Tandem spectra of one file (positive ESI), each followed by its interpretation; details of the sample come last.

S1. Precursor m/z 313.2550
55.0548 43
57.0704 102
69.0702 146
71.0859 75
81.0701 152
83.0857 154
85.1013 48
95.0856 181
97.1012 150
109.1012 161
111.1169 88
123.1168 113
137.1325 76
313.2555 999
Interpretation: Small ions: 137.1325 C10H17+, 123.1168 C9H15+, 111.1169 C8H15+, 109.1012 C8H13+, 97.1012 C7H13+, 95.0856 C7H11+, 85.1013 C6H13+, 83.0857 C6H11+, 81.0701 C6H9+, 71.0859 C5H11+, 69.0702 C5H9+, 57.0704 C4H9+, 55.0548 C4H7+. tR 338 s.

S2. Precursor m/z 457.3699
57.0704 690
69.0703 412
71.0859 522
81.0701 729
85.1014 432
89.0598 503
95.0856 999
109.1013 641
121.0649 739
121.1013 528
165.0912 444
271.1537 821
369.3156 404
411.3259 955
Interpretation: Likely formula C30H48O3 ([M+H]+, ion C30H49O3+). Confidence 0.70. tR 339 s.
Peak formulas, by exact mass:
m/z 411.3259 C28H43O2+ (loss of C2H6O)
m/z 369.3156 C26H41O+ (loss of C4H8O2)
m/z 165.0912 C10H13O2+
m/z 121.0649 C8H9O+
m/z 109.1013 C8H13+
m/z 95.0856 C7H11+
m/z 85.1014 C6H13+
m/z 81.0701 C6H9+
m/z 71.0859 C5H11+
m/z 69.0703 C5H9+
m/z 57.0704 C4H9+
Candidates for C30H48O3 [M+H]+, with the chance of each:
Oleanolic acid, CC1(C)CCC2(C(=O)O)CCC3(C)C(=CCC4C5(C)CCC(O)C(C)(C)C5CCC43C)C2C1: 0.16
Beta-Boswellic acid, CC1CCC2(C)CCC3(C)C(=CCC4C5(C)CCC(O)C(C)(C(=O)O)C5CCC43C)C2C1C: 0.04
none of these: 0.80

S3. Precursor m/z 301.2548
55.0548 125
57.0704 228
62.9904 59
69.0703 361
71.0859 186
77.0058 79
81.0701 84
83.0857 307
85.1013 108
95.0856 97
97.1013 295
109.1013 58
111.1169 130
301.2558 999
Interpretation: Small ions: 111.1169 C8H15+, 97.1013 C7H13+, 95.0856 C7H11+, 85.1013 C6H13+, 83.0857 C6H11+, 81.0701 C6H9+, 71.0859 C5H11+, 69.0703 C5H9+, 57.0704 C4H9+, 55.0548 C4H7+. Candidate ion formulas, none certain: C18H37OS+ (score 0.10, explains 100%). tR 340 s.

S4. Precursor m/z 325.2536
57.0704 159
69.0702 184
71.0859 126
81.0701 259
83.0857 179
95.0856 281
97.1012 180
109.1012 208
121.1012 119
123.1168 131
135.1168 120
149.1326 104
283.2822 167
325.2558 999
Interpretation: Small ions: 149.1326 C11H17+, 123.1168 C9H15+, 109.1012 C8H13+, 97.1012 C7H13+, 95.0856 C7H11+, 83.0857 C6H11+, 81.0701 C6H9+, 71.0859 C5H11+, 69.0702 C5H9+, 57.0704 C4H9+. tR 340 s.

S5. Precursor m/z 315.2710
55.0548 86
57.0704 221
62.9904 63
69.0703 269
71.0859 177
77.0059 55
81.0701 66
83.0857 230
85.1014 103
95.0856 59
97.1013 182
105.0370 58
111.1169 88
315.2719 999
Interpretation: Small ions: 111.1169 C8H15+, 97.1013 C7H13+, 95.0856 C7H11+, 85.1014 C6H13+, 83.0857 C6H11+, 81.0701 C6H9+, 71.0859 C5H11+, 69.0703 C5H9+, 57.0704 C4H9+, 55.0548 C4H7+. Candidate ion formulas, none certain: C19H39OS+ (score 0.42, explains 100%). tR 343 s.

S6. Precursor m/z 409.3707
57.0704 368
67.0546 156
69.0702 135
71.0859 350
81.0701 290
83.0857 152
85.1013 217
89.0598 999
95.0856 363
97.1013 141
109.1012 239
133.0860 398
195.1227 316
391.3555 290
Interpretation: Likely formula C22H46O5 ([M+NH4]+, ion C22H50NO5+). What was isolated is the M+1 isotope of that ion. Confidence 0.71. tR 343 s.

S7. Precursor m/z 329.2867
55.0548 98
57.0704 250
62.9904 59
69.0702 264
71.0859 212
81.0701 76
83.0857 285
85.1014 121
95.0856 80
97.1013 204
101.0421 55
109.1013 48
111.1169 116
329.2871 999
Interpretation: Small ions: 111.1169 C8H15+, 109.1013 C8H13+, 97.1013 C7H13+, 95.0856 C7H11+, 85.1014 C6H13+, 83.0857 C6H11+, 81.0701 C6H9+, 71.0859 C5H11+, 69.0702 C5H9+, 57.0704 C4H9+, 55.0548 C4H7+. tR 348 s.

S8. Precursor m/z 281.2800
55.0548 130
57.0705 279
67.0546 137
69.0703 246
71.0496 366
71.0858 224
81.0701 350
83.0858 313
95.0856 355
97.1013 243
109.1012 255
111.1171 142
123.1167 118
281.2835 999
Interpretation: Small ions: 81.0701 C6H9+, 71.0858 C5H11+, 71.0496 C4H7O+, 69.0703 C5H9+, 67.0546 C5H7+, 57.0705 C4H9+, 55.0548 C4H7+. tR 351 s.

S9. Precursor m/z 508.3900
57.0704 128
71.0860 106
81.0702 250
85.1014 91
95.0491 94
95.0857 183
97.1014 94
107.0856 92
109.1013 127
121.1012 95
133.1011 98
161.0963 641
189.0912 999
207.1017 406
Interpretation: Small ions: 109.1013 C8H13+, 107.0856 C8H11+, 97.1014 C7H13+, 95.0857 C7H11+, 85.1014 C6H13+, 81.0702 C6H9+, 71.0860 C5H11+, 57.0704 C4H9+. Candidate ion formulas, none certain: C30H55NO3P+ (score 0.10, explains 100%). tR 368 s.

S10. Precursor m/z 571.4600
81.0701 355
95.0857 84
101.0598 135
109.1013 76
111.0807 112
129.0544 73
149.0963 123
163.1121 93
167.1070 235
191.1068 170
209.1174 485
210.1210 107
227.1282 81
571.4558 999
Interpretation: Small ions: 109.1013 C8H13+, 95.0857 C7H11+, 81.0701 C6H9+. Candidate ion formulas, none certain: C33H63O7+ (score 0.14, explains 88%); C32H64N2O4P+ (score 0.08, explains 92%). tR 391 s.

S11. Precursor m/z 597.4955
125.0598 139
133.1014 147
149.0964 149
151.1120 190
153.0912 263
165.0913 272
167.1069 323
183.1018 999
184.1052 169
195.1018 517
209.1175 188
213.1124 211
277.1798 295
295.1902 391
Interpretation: No confident match or formula. tR 398 s.

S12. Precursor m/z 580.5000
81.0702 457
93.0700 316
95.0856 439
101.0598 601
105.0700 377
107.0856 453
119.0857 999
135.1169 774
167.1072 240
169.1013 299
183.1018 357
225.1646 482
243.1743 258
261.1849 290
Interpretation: Small ions: 169.1013 C13H13+, 119.0857 C9H11+, 107.0856 C8H11+, 105.0700 C8H9+, 95.0856 C7H11+, 93.0700 C7H9+, 81.0702 C6H9+. tR 405 s.

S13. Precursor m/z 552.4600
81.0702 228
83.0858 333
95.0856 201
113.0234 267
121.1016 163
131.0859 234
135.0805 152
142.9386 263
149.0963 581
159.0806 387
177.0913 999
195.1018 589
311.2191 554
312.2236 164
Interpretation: Small ions: 131.0859 C10H11+, 113.0234 C5H5O3+, 95.0856 C7H11+, 83.0858 C6H11+, 81.0702 C6H9+. Candidate ion formulas, none certain: C33H62NO5+ (score 0.27, explains 83%). tR 420 s.

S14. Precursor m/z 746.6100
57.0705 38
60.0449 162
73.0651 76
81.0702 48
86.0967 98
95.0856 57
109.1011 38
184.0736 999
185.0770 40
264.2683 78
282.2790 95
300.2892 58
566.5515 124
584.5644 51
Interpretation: Small ions: 95.0856 C7H11+, 86.0967 C5H12N+, 73.0651 C4H9O+, 60.0449 C2H6NO+. Candidate ion formulas, none certain: C42H85NO7P+ (score 0.19, explains 96%); C49H80NO4+ (score 0.15, explains 93%). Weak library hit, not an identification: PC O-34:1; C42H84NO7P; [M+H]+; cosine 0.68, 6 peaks. tR 421 s.

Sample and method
Sample origin: Homo sapiens
Mass spectrometer: Q Exactive
Study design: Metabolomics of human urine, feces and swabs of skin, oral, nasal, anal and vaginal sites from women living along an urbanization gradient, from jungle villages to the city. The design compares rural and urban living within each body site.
Method: C18 positive ESI, Q Exactive
Extract: ethanol-water (9:1)
Clinical group: healthy
Material: oral cavity
Project: Amerindians UrbanizationGradient
Tags: feces, urine, skin, urban
